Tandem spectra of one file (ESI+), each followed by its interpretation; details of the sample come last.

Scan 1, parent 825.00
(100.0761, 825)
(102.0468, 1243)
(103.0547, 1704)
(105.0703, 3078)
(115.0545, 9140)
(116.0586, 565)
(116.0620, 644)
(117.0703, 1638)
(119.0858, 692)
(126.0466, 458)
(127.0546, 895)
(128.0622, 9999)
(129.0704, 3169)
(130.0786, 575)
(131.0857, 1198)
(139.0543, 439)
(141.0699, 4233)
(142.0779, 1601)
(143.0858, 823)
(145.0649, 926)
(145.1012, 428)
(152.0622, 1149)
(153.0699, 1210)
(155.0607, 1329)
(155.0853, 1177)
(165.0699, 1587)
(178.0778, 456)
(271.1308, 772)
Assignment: Small ions: 155.0853 C12H11+, 143.0858 C11H11+, 141.0699 C11H9+, 131.0857 C10H11+, 129.0704 C10H9+, 127.0546 C10H7+, 119.0858 C9H11+, 117.0703 C9H9+, 115.0545 C9H7+, 105.0703 C8H9+, 103.0547 C8H7+, 100.0761 C5H10NO+. No confident formula. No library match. Eluted at 7.9 min.

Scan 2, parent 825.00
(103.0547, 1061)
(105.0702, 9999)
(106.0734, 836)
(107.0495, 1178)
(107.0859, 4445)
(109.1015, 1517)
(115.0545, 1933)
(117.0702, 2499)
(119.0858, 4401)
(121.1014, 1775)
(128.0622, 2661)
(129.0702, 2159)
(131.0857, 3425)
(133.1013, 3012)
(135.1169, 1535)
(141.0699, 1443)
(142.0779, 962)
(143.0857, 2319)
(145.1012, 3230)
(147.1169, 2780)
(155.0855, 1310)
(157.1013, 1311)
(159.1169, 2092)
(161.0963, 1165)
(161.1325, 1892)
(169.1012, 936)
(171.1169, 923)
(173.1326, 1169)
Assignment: Small ions: 173.1326 C13H17+, 171.1169 C13H15+, 169.1012 C13H13+, 161.1325 C12H17+, 159.1169 C12H15+, 157.1013 C12H13+, 155.0855 C12H11+, 147.1169 C11H15+, 145.1012 C11H13+, 143.0857 C11H11+, 141.0699 C11H9+, 135.1169 C10H15+, 133.1013 C10H13+, 131.0857 C10H11+, 129.0702 C10H9+, 121.1014 C9H13+, 119.0858 C9H11+, 117.0702 C9H9+, 115.0545 C9H7+, 109.1015 C8H13+, 107.0859 C8H11+, 107.0495 C7H7O+, 105.0702 C8H9+, 103.0547 C8H7+. No confident formula. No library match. Eluted at 7.9 min.

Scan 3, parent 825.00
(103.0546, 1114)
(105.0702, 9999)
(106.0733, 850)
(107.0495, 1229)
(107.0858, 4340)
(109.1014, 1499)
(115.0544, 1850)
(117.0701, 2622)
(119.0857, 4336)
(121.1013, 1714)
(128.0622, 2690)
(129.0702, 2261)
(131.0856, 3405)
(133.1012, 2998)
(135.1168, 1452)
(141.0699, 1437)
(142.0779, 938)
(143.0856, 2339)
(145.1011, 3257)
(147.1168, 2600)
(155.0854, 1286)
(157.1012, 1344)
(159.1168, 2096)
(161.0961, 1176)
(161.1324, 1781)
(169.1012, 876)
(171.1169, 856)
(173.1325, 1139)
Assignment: Small ions: 173.1325 C13H17+, 171.1169 C13H15+, 169.1012 C13H13+, 161.1324 C12H17+, 159.1168 C12H15+, 157.1012 C12H13+, 155.0854 C12H11+, 147.1168 C11H15+, 145.1011 C11H13+, 143.0856 C11H11+, 141.0699 C11H9+, 135.1168 C10H15+, 133.1012 C10H13+, 131.0856 C10H11+, 129.0702 C10H9+, 121.1013 C9H13+, 119.0857 C9H11+, 117.0701 C9H9+, 115.0544 C9H7+, 109.1014 C8H13+, 107.0858 C8H11+, 107.0495 C7H7O+, 105.0702 C8H9+, 103.0546 C8H7+. No confident formula. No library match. Eluted at 7.9 min.

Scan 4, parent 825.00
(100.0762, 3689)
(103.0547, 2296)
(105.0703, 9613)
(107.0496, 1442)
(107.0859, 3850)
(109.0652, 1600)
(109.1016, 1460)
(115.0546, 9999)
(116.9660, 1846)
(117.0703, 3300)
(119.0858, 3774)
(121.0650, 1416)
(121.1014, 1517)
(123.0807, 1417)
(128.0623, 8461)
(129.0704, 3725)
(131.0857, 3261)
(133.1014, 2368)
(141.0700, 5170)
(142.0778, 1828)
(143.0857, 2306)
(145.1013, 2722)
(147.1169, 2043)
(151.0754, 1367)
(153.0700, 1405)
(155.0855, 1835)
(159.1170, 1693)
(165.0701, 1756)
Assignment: Small ions: 159.1170 C12H15+, 155.0855 C12H11+, 147.1169 C11H15+, 145.1013 C11H13+, 143.0857 C11H11+, 141.0700 C11H9+, 133.1014 C10H13+, 131.0857 C10H11+, 129.0704 C10H9+, 123.0807 C8H11O+, 121.1014 C9H13+, 121.0650 C8H9O+, 119.0858 C9H11+, 117.0703 C9H9+, 115.0546 C9H7+, 109.1016 C8H13+, 109.0652 C7H9O+, 107.0859 C8H11+, 107.0496 C7H7O+, 105.0703 C8H9+, 103.0547 C8H7+, 100.0762 C5H10NO+. No confident formula. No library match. Eluted at 7.9 min.

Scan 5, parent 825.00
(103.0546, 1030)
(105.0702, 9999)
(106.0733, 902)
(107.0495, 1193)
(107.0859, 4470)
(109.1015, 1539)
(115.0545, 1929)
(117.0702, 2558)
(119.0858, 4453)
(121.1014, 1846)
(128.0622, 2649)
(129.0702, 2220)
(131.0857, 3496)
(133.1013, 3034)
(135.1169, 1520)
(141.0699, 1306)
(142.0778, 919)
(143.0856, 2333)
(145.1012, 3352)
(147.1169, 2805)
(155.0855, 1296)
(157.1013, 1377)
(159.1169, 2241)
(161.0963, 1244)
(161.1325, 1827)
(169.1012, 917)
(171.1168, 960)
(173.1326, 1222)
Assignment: Small ions: 173.1326 C13H17+, 171.1168 C13H15+, 169.1012 C13H13+, 161.1325 C12H17+, 159.1169 C12H15+, 157.1013 C12H13+, 155.0855 C12H11+, 147.1169 C11H15+, 145.1012 C11H13+, 143.0856 C11H11+, 141.0699 C11H9+, 135.1169 C10H15+, 133.1013 C10H13+, 131.0857 C10H11+, 129.0702 C10H9+, 121.1014 C9H13+, 119.0858 C9H11+, 117.0702 C9H9+, 115.0545 C9H7+, 109.1015 C8H13+, 107.0859 C8H11+, 107.0495 C7H7O+, 105.0702 C8H9+, 103.0546 C8H7+. No confident formula. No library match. Eluted at 7.9 min.

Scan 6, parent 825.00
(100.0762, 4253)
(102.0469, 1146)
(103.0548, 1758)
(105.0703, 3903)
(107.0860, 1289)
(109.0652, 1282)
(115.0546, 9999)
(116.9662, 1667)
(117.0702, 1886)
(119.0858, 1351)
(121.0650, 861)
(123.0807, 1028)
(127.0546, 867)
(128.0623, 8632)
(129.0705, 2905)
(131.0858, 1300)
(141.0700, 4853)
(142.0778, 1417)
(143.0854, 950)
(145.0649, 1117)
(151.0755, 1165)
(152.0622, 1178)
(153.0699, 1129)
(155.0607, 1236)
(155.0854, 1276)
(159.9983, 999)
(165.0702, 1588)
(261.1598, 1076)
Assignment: Small ions: 155.0854 C12H11+, 143.0854 C11H11+, 141.0700 C11H9+, 131.0858 C10H11+, 129.0705 C10H9+, 127.0546 C10H7+, 123.0807 C8H11O+, 121.0650 C8H9O+, 119.0858 C9H11+, 117.0702 C9H9+, 115.0546 C9H7+, 109.0652 C7H9O+, 107.0860 C8H11+, 105.0703 C8H9+, 103.0548 C8H7+, 100.0762 C5H10NO+. No confident formula. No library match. Eluted at 7.9 min.

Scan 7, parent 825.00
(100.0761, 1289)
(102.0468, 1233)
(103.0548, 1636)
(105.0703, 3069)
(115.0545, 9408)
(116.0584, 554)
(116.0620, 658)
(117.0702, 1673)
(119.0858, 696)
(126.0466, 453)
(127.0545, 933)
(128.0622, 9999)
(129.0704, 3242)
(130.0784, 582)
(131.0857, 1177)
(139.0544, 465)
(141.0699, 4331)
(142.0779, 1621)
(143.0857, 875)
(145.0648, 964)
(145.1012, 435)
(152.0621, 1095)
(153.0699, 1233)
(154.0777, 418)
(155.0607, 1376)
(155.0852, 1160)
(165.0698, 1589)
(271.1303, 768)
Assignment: Small ions: 143.0857 C11H11+, 141.0699 C11H9+, 131.0857 C10H11+, 129.0704 C10H9+, 127.0545 C10H7+, 119.0858 C9H11+, 117.0702 C9H9+, 115.0545 C9H7+, 105.0703 C8H9+, 103.0548 C8H7+, 100.0761 C5H10NO+. No confident formula. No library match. Eluted at 7.9 min.

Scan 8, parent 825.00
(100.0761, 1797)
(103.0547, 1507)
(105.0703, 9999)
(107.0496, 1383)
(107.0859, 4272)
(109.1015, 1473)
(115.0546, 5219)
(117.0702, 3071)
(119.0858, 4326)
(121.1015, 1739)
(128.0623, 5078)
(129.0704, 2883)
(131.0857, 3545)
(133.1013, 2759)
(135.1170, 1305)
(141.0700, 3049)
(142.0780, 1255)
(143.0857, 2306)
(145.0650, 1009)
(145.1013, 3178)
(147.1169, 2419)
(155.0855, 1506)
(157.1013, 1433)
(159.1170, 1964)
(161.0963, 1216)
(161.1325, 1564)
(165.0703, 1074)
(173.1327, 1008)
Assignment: Small ions: 173.1327 C13H17+, 161.1325 C12H17+, 159.1170 C12H15+, 157.1013 C12H13+, 155.0855 C12H11+, 147.1169 C11H15+, 145.1013 C11H13+, 143.0857 C11H11+, 141.0700 C11H9+, 135.1170 C10H15+, 133.1013 C10H13+, 131.0857 C10H11+, 129.0704 C10H9+, 121.1015 C9H13+, 119.0858 C9H11+, 117.0702 C9H9+, 115.0546 C9H7+, 109.1015 C8H13+, 107.0859 C8H11+, 107.0496 C7H7O+, 105.0703 C8H9+, 103.0547 C8H7+, 100.0761 C5H10NO+. No confident formula. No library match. Eluted at 7.9 min.

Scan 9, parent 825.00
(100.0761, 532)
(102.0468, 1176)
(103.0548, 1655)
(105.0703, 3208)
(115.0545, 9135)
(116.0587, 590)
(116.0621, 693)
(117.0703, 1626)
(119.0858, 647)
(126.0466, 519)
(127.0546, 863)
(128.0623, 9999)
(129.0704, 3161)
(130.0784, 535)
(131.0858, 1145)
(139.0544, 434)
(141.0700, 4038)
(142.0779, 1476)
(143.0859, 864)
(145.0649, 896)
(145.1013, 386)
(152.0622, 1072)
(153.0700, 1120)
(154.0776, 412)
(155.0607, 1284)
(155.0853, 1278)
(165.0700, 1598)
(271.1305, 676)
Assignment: Small ions: 155.0853 C12H11+, 143.0859 C11H11+, 141.0700 C11H9+, 131.0858 C10H11+, 129.0704 C10H9+, 127.0546 C10H7+, 119.0858 C9H11+, 117.0703 C9H9+, 115.0545 C9H7+, 105.0703 C8H9+, 103.0548 C8H7+, 100.0761 C5H10NO+. No confident formula. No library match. Eluted at 7.9 min.

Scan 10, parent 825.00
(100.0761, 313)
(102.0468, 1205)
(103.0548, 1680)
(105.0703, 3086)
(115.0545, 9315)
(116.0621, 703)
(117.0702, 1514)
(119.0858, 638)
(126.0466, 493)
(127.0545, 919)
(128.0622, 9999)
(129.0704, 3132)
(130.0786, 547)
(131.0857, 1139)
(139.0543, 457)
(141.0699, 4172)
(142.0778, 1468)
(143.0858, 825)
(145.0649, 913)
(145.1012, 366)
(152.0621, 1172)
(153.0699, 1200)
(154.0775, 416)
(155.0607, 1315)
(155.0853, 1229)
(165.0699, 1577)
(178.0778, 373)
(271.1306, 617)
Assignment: Small ions: 155.0853 C12H11+, 143.0858 C11H11+, 141.0699 C11H9+, 131.0857 C10H11+, 129.0704 C10H9+, 127.0545 C10H7+, 119.0858 C9H11+, 117.0702 C9H9+, 115.0545 C9H7+, 105.0703 C8H9+, 103.0548 C8H7+. No confident formula. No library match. Eluted at 7.9 min.

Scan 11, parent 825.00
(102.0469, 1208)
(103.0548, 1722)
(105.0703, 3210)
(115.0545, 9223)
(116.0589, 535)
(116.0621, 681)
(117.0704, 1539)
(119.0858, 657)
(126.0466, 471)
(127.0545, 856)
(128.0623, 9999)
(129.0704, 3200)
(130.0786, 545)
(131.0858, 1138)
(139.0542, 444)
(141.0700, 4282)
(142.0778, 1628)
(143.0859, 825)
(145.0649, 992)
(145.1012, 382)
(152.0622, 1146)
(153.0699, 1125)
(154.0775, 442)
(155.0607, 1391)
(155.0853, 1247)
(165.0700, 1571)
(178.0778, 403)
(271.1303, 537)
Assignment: Small ions: 155.0853 C12H11+, 143.0859 C11H11+, 141.0700 C11H9+, 131.0858 C10H11+, 129.0704 C10H9+, 127.0545 C10H7+, 119.0858 C9H11+, 117.0704 C9H9+, 115.0545 C9H7+, 105.0703 C8H9+, 103.0548 C8H7+. No confident formula. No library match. Eluted at 7.9 min.

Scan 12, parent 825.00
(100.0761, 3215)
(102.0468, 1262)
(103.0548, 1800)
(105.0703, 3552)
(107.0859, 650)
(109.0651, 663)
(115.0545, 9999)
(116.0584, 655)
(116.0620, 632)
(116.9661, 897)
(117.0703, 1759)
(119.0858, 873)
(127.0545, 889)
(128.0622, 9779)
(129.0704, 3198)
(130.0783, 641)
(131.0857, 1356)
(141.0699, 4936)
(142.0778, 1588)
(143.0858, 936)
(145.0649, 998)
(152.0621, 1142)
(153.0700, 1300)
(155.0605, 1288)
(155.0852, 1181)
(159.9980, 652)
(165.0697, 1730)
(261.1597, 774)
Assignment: Small ions: 155.0852 C12H11+, 143.0858 C11H11+, 141.0699 C11H9+, 131.0857 C10H11+, 129.0704 C10H9+, 127.0545 C10H7+, 119.0858 C9H11+, 117.0703 C9H9+, 115.0545 C9H7+, 109.0651 C7H9O+, 107.0859 C8H11+, 105.0703 C8H9+, 103.0548 C8H7+, 100.0761 C5H10NO+. No confident formula. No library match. Eluted at 7.9 min.

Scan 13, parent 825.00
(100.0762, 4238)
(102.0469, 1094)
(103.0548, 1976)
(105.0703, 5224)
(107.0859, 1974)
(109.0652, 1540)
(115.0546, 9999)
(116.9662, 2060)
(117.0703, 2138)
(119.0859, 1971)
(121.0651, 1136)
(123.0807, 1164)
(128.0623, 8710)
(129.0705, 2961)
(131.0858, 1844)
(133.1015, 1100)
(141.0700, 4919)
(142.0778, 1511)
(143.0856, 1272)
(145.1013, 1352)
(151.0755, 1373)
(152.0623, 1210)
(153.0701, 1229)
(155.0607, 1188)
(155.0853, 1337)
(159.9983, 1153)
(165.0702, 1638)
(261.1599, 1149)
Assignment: Small ions: 155.0853 C12H11+, 145.1013 C11H13+, 143.0856 C11H11+, 141.0700 C11H9+, 133.1015 C10H13+, 131.0858 C10H11+, 129.0705 C10H9+, 123.0807 C8H11O+, 121.0651 C8H9O+, 119.0859 C9H11+, 117.0703 C9H9+, 115.0546 C9H7+, 109.0652 C7H9O+, 107.0859 C8H11+, 105.0703 C8H9+, 103.0548 C8H7+, 100.0762 C5H10NO+. No confident formula. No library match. Eluted at 7.9 min.

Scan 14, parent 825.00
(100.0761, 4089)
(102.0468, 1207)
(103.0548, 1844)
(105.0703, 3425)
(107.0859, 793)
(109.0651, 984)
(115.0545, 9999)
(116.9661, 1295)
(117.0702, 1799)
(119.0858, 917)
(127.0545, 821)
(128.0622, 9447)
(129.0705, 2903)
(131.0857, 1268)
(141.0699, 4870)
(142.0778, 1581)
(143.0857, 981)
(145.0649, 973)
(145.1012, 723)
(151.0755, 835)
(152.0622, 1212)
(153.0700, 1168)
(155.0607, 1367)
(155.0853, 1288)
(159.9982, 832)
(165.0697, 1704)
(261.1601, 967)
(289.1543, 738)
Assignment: Small ions: 155.0853 C12H11+, 145.1012 C11H13+, 143.0857 C11H11+, 141.0699 C11H9+, 131.0857 C10H11+, 129.0705 C10H9+, 127.0545 C10H7+, 119.0858 C9H11+, 117.0702 C9H9+, 115.0545 C9H7+, 109.0651 C7H9O+, 107.0859 C8H11+, 105.0703 C8H9+, 103.0548 C8H7+, 100.0761 C5H10NO+. No confident formula. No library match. Eluted at 7.9 min.

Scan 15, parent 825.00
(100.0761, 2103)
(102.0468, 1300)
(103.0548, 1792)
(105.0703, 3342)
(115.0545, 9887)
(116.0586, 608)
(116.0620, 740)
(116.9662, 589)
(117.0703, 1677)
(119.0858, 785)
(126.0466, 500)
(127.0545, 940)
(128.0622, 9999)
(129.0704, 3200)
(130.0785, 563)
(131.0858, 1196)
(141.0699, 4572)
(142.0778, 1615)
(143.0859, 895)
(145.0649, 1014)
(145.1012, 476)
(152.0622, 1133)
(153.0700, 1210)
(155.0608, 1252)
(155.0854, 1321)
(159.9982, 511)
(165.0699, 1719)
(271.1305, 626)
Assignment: Small ions: 155.0854 C12H11+, 143.0859 C11H11+, 141.0699 C11H9+, 131.0858 C10H11+, 129.0704 C10H9+, 127.0545 C10H7+, 119.0858 C9H11+, 117.0703 C9H9+, 115.0545 C9H7+, 105.0703 C8H9+, 103.0548 C8H7+, 100.0761 C5H10NO+. No confident formula. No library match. Eluted at 7.9 min.

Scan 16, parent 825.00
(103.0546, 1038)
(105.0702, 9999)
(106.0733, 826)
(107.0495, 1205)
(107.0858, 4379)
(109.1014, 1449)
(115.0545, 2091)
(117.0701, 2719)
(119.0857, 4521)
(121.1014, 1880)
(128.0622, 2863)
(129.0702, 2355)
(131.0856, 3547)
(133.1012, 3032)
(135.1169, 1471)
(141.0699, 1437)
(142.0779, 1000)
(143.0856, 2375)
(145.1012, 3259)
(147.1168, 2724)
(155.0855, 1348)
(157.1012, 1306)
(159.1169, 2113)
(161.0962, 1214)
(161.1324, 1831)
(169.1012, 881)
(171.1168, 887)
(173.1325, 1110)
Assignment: Small ions: 173.1325 C13H17+, 171.1168 C13H15+, 169.1012 C13H13+, 161.1324 C12H17+, 159.1169 C12H15+, 157.1012 C12H13+, 155.0855 C12H11+, 147.1168 C11H15+, 145.1012 C11H13+, 143.0856 C11H11+, 141.0699 C11H9+, 135.1169 C10H15+, 133.1012 C10H13+, 131.0856 C10H11+, 129.0702 C10H9+, 121.1014 C9H13+, 119.0857 C9H11+, 117.0701 C9H9+, 115.0545 C9H7+, 109.1014 C8H13+, 107.0858 C8H11+, 107.0495 C7H7O+, 105.0702 C8H9+, 103.0546 C8H7+. No confident formula. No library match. Eluted at 7.9 min.

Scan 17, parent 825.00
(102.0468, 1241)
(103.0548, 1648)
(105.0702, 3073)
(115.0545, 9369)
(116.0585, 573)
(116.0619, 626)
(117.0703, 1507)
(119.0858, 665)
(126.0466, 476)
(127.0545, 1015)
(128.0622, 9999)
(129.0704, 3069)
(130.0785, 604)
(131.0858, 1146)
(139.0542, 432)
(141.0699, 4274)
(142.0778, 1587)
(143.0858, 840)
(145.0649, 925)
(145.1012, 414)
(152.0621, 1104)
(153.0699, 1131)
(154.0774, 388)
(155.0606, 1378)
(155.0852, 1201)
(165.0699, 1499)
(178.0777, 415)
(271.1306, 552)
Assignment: Small ions: 155.0852 C12H11+, 143.0858 C11H11+, 141.0699 C11H9+, 131.0858 C10H11+, 129.0704 C10H9+, 127.0545 C10H7+, 119.0858 C9H11+, 117.0703 C9H9+, 115.0545 C9H7+, 105.0702 C8H9+, 103.0548 C8H7+. No confident formula. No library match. Eluted at 7.9 min.

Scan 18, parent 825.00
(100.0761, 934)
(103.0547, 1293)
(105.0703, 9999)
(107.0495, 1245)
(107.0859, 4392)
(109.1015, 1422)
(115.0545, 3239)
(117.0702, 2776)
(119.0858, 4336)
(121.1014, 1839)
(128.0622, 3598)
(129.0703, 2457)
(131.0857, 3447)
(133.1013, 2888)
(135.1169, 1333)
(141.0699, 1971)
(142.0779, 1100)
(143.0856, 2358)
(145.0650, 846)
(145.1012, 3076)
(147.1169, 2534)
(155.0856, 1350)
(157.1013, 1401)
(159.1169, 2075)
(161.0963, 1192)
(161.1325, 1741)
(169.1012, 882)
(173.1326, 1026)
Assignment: Small ions: 173.1326 C13H17+, 169.1012 C13H13+, 161.1325 C12H17+, 159.1169 C12H15+, 157.1013 C12H13+, 155.0856 C12H11+, 147.1169 C11H15+, 145.1012 C11H13+, 143.0856 C11H11+, 141.0699 C11H9+, 135.1169 C10H15+, 133.1013 C10H13+, 131.0857 C10H11+, 129.0703 C10H9+, 121.1014 C9H13+, 119.0858 C9H11+, 117.0702 C9H9+, 115.0545 C9H7+, 109.1015 C8H13+, 107.0859 C8H11+, 107.0495 C7H7O+, 105.0703 C8H9+, 103.0547 C8H7+, 100.0761 C5H10NO+. No confident formula. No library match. Eluted at 7.9 min.

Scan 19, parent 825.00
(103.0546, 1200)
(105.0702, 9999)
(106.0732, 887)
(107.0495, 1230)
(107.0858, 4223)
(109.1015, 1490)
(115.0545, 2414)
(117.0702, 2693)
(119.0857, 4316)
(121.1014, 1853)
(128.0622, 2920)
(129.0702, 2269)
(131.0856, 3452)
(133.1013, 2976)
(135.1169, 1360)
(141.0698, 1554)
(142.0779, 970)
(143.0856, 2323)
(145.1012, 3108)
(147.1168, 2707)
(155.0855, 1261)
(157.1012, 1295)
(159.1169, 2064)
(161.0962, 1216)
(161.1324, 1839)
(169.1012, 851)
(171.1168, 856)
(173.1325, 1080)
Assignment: Small ions: 173.1325 C13H17+, 171.1168 C13H15+, 169.1012 C13H13+, 161.1324 C12H17+, 159.1169 C12H15+, 157.1012 C12H13+, 155.0855 C12H11+, 147.1168 C11H15+, 145.1012 C11H13+, 143.0856 C11H11+, 141.0698 C11H9+, 135.1169 C10H15+, 133.1013 C10H13+, 131.0856 C10H11+, 129.0702 C10H9+, 121.1014 C9H13+, 119.0857 C9H11+, 117.0702 C9H9+, 115.0545 C9H7+, 109.1015 C8H13+, 107.0858 C8H11+, 107.0495 C7H7O+, 105.0702 C8H9+, 103.0546 C8H7+. No confident formula. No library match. Eluted at 7.9 min.

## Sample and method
Instrument: Q Exactive HF
Preparation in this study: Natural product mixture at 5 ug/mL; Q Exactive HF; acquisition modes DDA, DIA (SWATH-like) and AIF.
This injection: run type: standard; dose: 5 ug/mL; material: mixture of natural product standards; method: all-ion fragmentation (AIF), Q Exactive HF
Data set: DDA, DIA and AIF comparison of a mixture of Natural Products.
